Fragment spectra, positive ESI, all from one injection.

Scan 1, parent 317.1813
310.1382/5, 303.1458/12,
261.1238/100, 260.1373/5,
240.1351/13 C11H18N3O3+ loss of C2H7NO2, 233.1275/40,
222.1244/6 C11H16N3O2+ loss of C2H9NO3, 217.1188/4 C9H17N2O4+ loss of C4H8N2O,
216.1004/18, 215.1138/9 C8H15N4O3+ loss of C5H10O2,
211.1208/6 C9H15N4O2+ loss of C4H10O3, 205.0947/6 C6H13N4O4+ loss of C7H12O,
199.1075/12 C9H15N2O3+ loss of C4H10N2O2, 197.1050/5 C8H13N4O2+ loss of C5H12O3,
188.1088/6 C12H14NO+ loss of CH11N3O4, 181.0979/6 C9H13N2O2+ loss of C4H12N2O3,
171.0792/6, 159.0780/5 C6H11N2O3+ loss of C7H14N2O2,
156.0768/6 C6H10N3O2+ loss of C7H15NO3, 155.0823/10 C7H11N2O2+ loss of C6H14N2O3,
147.0778/24 C5H11N2O3+ loss of C8H14N2O2, 143.1193/37 C7H15N2O+ loss of C6H10N2O4,
136.0763/8 C8H10NO+ loss of C5H15N3O4, 131.0551/8,
130.0509/66 C5H8NO3+ loss of C8H17N3O2, 129.1032/17 C6H13N2O+ loss of C7H12N2O4,
102.0565/6 C4H8NO2+, 98.0624/5
-> Likely formula C13H24N4O5 ([M+H]+, ion C13H25N4O5+). (p = 0.76). RT 1.8 min.

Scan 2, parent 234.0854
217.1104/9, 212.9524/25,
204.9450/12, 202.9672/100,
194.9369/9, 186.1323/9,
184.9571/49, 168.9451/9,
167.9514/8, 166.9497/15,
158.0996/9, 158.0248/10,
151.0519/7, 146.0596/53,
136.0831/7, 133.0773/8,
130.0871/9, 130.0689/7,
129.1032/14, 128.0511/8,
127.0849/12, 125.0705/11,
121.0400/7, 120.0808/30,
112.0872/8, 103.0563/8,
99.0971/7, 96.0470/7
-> Reads as inorganic or metal-containing ion. A better scan would help confirm this. (p = 0.78). RT 1.9 min.

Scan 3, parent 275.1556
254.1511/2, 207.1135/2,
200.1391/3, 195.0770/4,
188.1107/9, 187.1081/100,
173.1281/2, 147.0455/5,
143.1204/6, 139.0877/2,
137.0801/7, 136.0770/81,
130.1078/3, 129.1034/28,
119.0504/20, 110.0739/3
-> Small ions: 129.1034 C6H13N2O+. RT 1.6 min.

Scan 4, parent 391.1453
384.1982/12, 356.2039/11,
349.1462/12, 276.1202/9 C10H18N3O6+ loss of C4H5NO3,
266.1135/14 C12H16N3O4+ loss of C2H7NO5, 259.0918/34,
258.1082/50 C10H16N3O5+ loss of C4H7NO4, 244.0911/33,
241.0815/56 C10H13N2O5+ loss of C4H10N2O4, 216.0963/10,
213.0898/14 C12H11N3O+•, 199.0700/12,
198.0865/20, 197.1035/14,
195.0778/16 C9H11N2O3+ loss of C5H12N2O6, 182.0446/39,
181.0648/8, 171.0739/16,
148.0621/29 C5H10NO4+, 147.0779/9 C5H11N2O3+,
143.0838/14, 133.0615/100 C4H9N2O3+,
130.0517/44, 129.1043/18,
129.0663/23 C5H9N2O2+, 127.0870/9 C6H11N2O+,
116.0364/13 C7H4N2+•, 110.0732/13
-> Tentatively Glu-Glu-Asn, NC(=O)CC(NC(=O)C(CCC(=O)O)NC(=O)C(N)CCC(=O)O)C(=O)O or a related isomer (C14H22N4O9, [M+H]+). (p = 0.51). RT 1.8 min.

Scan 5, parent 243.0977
227.1164/4, 226.0891/8,
225.0856/28, 214.1306/5,
209.0531/7, 207.1146/5,
206.1043/4, 198.1001/5,
197.0930/100 C9H13N2O3+ loss of CH2O2, 195.1106/5,
179.0840/6, 175.1201/4,
169.1010/9, 163.1178/4,
159.0952/4, 156.0796/10,
151.0561/7, 141.0666/29 C6H9N2O2+ loss of C4H6O3,
140.0794/4, 139.0550/6,
138.0535/4, 136.0786/6,
130.0647/4, 129.1064/12,
115.0499/4, 112.0863/10,
110.0736/12, 97.0796/4
-> Likely formula C10H14N2O5 ([M+H]+, ion C10H15N2O5+). Likely class: Carboxylic acids and derivatives. (p = 0.74). RT 2.0 min.

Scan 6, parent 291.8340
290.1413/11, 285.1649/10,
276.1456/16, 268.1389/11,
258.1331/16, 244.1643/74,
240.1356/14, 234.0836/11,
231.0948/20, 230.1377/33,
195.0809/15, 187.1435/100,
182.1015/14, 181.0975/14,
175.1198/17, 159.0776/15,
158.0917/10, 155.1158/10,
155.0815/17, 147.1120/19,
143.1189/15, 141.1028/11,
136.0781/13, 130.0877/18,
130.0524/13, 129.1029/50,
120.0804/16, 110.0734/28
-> Unassigned. RT 1.9 min.

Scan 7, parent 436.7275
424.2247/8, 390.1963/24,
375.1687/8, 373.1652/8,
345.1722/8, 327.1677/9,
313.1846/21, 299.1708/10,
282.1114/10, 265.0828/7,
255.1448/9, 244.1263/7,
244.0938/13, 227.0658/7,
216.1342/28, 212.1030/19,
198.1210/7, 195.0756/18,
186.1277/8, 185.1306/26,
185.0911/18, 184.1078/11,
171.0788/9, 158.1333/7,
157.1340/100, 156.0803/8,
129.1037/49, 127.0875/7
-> Small ions: 129.1037 C6H13N2O+, 127.0875 C6H11N2O+. RT 1.8 min.

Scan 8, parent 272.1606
259.1582/5, 255.1333/6,
247.0629/5, 226.1171/5,
216.1433/9, 215.1391/100 C10H19N2O3+ loss of C2H3NO,
212.1024/4, 211.1398/5,
197.1049/5, 195.1135/6 C10H15N2O2+ loss of C2H7NO2,
175.1131/7, 169.1338/9 C9H17N2O+ loss of C3H5NO3,
166.1016/5, 159.0775/5 C6H11N2O3+ loss of C6H11NO,
158.0923/6 C6H12N3O2+ loss of C6H10O2, 156.0807/8 C11H10N+ loss of CH12N2O4,
155.0840/18, 154.0730/5,
143.0793/5, 137.0736/4,
130.0886/7, 129.1054/14,
128.0896/6, 128.0708/10 C6H10NO2+ loss of C6H12N2O2,
127.0880/80 C6H11N2O+ loss of C6H11NO3, 120.0826/6,
112.0852/5, 110.0733/20
-> Tentatively Gly-Pro-Val, CC(C)C(NC(=O)C1CCCN1C(=O)CN)C(=O)O or a related isomer (C12H21N3O4, [M+H]+). (p = 0.63). RT 1.9 min.
Structure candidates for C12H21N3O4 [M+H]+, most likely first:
- 0.63 Gly-Pro-Val, CC(C)C(NC(=O)C1CCCN1C(=O)CN)C(=O)O
- 0.37 not listed

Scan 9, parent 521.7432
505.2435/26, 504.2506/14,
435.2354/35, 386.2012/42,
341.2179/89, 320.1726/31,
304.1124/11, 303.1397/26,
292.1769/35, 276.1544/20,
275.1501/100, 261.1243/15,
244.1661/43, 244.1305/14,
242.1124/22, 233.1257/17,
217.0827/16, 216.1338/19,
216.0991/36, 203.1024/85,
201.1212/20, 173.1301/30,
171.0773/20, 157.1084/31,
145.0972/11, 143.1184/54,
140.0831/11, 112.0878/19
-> Small ions: 157.1084 C6H13N4O+, 145.0972 C6H13N2O2+. RT 1.7 min.

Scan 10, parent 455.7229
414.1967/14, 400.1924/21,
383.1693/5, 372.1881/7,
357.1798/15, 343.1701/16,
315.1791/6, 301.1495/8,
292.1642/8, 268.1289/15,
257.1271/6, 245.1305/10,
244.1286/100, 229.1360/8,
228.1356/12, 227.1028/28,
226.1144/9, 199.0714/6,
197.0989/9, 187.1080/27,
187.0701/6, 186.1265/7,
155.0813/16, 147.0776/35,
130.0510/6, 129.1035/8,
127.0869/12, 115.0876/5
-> Small ions: 130.0510 C5H8NO3+, 129.1035 C6H13N2O+, 115.0876 C5H11N2O+. RT 1.7 min.

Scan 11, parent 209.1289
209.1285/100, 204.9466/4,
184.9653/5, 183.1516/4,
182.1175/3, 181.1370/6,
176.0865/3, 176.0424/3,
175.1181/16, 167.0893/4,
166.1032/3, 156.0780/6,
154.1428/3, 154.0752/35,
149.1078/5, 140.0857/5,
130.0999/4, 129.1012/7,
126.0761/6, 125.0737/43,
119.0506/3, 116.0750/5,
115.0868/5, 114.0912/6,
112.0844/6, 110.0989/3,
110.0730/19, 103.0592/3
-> Ion formula probably C11H17N2O2+. A better scan would help confirm this. RT 1.6 min.

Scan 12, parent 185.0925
185.0921/40 C8H13N2O3+ (precursor), 167.0855/5,
157.0952/7, 156.0799/4,
154.9613/5, 154.0746/12 C7H10N2O2+•,
153.9614/8, 139.0870/28 C7H11N2O+ loss of CH2O2,
138.0824/7, 137.0708/6 C7H9N2O+ loss of CH4O2,
136.9499/12, 134.9571/4,
131.9751/24, 125.0718/27 C6H9N2O+ loss of C2H4O2,
120.0826/5, 120.0460/4 C7H6NO+ loss of CH7NO2,
118.9616/4, 116.9743/20,
116.0697/6, 114.0519/5,
113.9653/6, 111.0780/7,
110.0724/100, 103.0490/4,
100.9349/7, 98.0614/19 C5H8NO+ loss of C3H5NO2,
97.9727/9, 97.0682/4
-> Ion formula probably C8H13N2O3+. (p = 0.61). RT 1.9 min.

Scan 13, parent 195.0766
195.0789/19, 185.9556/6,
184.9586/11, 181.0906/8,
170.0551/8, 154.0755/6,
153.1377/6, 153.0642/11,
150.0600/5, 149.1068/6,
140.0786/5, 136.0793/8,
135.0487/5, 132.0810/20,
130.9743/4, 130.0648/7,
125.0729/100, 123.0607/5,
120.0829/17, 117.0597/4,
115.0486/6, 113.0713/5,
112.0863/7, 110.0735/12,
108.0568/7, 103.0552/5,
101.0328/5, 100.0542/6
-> Ion formula probably C9H11N2O3+. A better scan would help confirm this. Some main peaks are unassigned, so the spectrum may be mixed. RT 2.0 min.

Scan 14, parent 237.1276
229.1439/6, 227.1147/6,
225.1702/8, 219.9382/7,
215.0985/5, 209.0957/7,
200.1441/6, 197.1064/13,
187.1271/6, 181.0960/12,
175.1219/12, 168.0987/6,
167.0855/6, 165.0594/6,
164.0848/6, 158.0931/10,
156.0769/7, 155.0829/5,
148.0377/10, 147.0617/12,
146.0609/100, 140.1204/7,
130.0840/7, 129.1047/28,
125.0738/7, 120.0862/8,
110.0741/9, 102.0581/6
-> Ion formula probably C17H17O+. This spectrum alone may not be enough to confirm it. Some main peaks are unassigned, so the spectrum may be mixed. RT 2.0 min.

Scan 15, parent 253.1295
251.1465/3, 239.1499/4,
235.1210/3, 197.1286/73 C10H17N2O2+ loss of CN2O,
196.1162/10, 195.1128/100 C10H15N2O2+ loss of CH2N2O,
194.1279/6, 178.1359/6,
169.1348/37 C9H17N2O+ loss of C2N2O2, 167.1184/19 C9H15N2O+ loss of C2H2N2O2,
152.1075/9 C9H14NO+ loss of C2H3N3O2, 136.0756/2,
127.0874/2, 125.0714/11 C6H9N2O+ loss of C5H8N2O2,
124.1135/4, 111.0751/3,
110.0729/27, 98.0613/12 C5H8NO+ loss of C6H9N3O2
-> Tentatively Pro-His, O=C(O)C(Cc1cnc[nH]1)NC(=O)C1CCCN1 or a related isomer (C11H16N4O3, [M+H]+). Likely class: Carboxylic acids and derivatives. (p = 0.51). RT 1.7 min.
Structure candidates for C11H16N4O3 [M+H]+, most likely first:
- 0.39 Pro-His, O=C(O)C(Cc1cnc[nH]1)NC(=O)C1CCCN1
- 0.06 Histidylproline, NC(Cc1c[nH]cn1)C(=O)N1CCCC1C(=O)O
- 0.55 not listed

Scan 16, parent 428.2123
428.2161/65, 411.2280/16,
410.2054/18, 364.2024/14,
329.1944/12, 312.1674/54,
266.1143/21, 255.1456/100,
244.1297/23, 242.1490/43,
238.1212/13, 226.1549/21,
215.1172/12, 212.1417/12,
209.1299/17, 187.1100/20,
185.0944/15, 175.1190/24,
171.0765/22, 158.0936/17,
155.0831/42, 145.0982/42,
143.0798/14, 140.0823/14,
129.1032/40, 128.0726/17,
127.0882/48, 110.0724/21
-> Precursor loses H2O to 410.2054. Small ions: 129.1032 C6H13N2O+. RT 1.6 min.

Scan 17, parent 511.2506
511.2508/38 C22H35N6O8+ (precursor), 493.2411/4 C22H33N6O7+ loss of H2O,
455.2304/8, 454.2291/26 C20H32N5O7+ loss of C2H3NO,
422.2023/4, 358.1761/9,
357.1752/53 C10H25N6O8+ loss of C12H10, 326.1523/3,
325.1501/24, 297.1580/5 C13H21N4O4+,
269.1333/4, 268.1292/27,
255.1432/3, 250.1185/15,
245.1334/4, 244.1289/23,
240.1339/3, 228.0990/7 C9H14N3O4+,
211.1071/4, 188.1104/8,
187.1080/93 C8H15N2O3+, 171.0766/16 C7H11N2O3+,
167.0824/4 C8H11N2O2+, 156.0850/8,
155.0823/100 C7H11N2O2+, 143.0821/4,
128.0916/8, 127.0877/98 C6H11N2O+
-> Tentatively CC(NC(=O)C1CCCN1C(=O)CNC(=O)C1CC(O)CN1C(=O)C1CCCN1C(=O)CN)C(=O)O or a related isomer (C22H34N6O8, [M+H]+). Likely class: Polypeptides. (p = 0.57). RT 1.8 min.
Structure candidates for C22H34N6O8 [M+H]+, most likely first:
- 0.57 CC(NC(=O)C1CCCN1C(=O)CNC(=O)C1CC(O)CN1C(=O)C1CCCN1C(=O)CN)C(=O)O
- 0.43 not listed

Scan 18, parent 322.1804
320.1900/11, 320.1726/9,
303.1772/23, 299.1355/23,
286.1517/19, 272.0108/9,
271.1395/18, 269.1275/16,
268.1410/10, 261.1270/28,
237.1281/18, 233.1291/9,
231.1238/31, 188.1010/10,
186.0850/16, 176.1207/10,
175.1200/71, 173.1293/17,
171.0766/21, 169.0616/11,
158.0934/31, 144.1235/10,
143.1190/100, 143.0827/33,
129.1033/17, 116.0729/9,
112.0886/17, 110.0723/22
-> Small ions: 143.1190 C7H15N2O+, 129.1033 C6H13N2O+. RT 1.9 min.

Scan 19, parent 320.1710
320.1716/24 C15H22N5O3+ (precursor), 303.1450/5 C15H19N4O3+ loss of NH3,
275.1437/2, 262.1263/16,
261.1233/100, 260.1396/4,
234.1325/5, 233.1284/42,
231.1239/3, 217.1068/3,
216.1025/11 C13H14NO2+ loss of C2H8N4O, 188.1075/5 C12H14NO+ loss of C3H8N4O2,
175.1200/2, 155.0825/7 C7H11N2O2+ loss of C8H11N3O,
146.0607/3, 136.0762/11 C8H10NO+ loss of C7H12N4O2,
134.0605/3, 110.0719/3,
107.0515/5, 98.0620/5
-> Tentatively N=C(N)NCCCC1NC(=O)C(Cc2ccc(O)cc2)NC1=O or a related isomer (C15H21N5O3, [M+H]+). (p = 0.67). RT 1.8 min.
Structure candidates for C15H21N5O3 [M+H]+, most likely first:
- 0.67 N=C(N)NCCCC1NC(=O)C(Cc2ccc(O)cc2)NC1=O
- 0.33 not listed

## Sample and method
Organism or sample type: Cutibacterium acnes
Mass spectrometer: maXis
Method: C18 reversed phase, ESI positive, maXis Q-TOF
Treatment: monoculture
Medium: BHI liquid medium
Setting: anaerobic culture
Material: culture supernatant XAD16 extract
Strain: KPA171202
Data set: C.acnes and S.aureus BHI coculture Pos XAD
